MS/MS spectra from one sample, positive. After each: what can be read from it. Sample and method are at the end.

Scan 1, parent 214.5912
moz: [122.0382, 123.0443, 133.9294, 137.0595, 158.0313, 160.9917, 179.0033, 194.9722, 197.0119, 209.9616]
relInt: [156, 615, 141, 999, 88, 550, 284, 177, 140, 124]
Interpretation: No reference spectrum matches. Formula: undetermined. RT 4.4 min.

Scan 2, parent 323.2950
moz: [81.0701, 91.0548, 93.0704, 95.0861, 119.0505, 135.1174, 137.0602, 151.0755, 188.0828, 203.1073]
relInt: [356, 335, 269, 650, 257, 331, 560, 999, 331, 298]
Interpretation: Best ion formula, uncertain: C21H39O2+. (p = 0.80). RT 5.8 min.
Fragment ions: 81.0701 C6H9+; 91.0548 C7H7+; 93.0704 C7H9+; 95.0861 C7H11+; 135.1174 C10H15+

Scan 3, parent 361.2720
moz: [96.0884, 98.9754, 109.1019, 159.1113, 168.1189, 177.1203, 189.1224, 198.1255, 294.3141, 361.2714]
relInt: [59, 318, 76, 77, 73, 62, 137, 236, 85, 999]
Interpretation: Best ion formula, uncertain: C21H38NaO3+. Another ion of the same compound would help confirm this. RT 6.0 min.

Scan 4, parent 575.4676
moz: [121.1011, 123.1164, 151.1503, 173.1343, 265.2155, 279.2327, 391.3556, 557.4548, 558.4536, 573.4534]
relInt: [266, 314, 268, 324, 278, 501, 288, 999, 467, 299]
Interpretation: The ion is C36H63O5+. RT 7.8 min.

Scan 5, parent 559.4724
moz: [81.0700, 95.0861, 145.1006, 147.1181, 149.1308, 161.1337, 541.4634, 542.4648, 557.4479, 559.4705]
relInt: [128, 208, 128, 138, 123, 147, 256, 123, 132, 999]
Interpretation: The ion is C36H63O4+. RT 8.6 min.

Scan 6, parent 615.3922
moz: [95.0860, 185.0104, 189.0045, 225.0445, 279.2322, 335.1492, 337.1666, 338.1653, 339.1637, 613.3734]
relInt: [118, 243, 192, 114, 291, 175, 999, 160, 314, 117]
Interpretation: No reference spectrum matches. Formula: undetermined. Small ions: 95.0860 C7H11+. RT 8.7 min.

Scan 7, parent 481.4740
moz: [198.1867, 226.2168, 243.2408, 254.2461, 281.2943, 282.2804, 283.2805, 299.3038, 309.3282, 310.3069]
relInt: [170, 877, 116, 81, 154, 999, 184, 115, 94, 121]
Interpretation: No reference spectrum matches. Ranked ion formulas (unconfirmed): C30H61N2O2+ (31% of fragment height). RT 8.8 min.

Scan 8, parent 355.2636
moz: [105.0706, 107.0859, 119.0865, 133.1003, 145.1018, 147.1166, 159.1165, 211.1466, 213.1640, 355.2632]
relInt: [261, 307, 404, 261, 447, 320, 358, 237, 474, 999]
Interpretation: Ion C24H35O2+, likely [M+H-2H2O]+ of C24H38O4; structure open. (p = 0.82). RT 9.2 min.
Chance of each structure for C24H38O4 [M+H-2H2O]+: CC(CCC(=O)O)C1CCC2C3C(O)CC4CCC=CC4(C)C3CC(O)C12C (17%); Apocholic acid, CC(CCC(=O)O)C1CCC2=C3CCC4CC(O)CCC4(C)C3CC(O)C21C (11%); none of these (72%)
Fragment ions: 105.0706 C8H9+; 107.0859 C8H11+; 119.0865 C9H11+; 145.1018 C11H13+; 147.1166 C11H15+; 159.1165 C12H15+; 213.1640 C16H21+; 355.2632 precursor

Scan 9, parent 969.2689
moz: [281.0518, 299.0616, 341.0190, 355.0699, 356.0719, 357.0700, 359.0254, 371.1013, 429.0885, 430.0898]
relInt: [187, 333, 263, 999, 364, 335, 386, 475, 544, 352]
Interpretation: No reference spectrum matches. Formula: undetermined. RT 9.7 min.
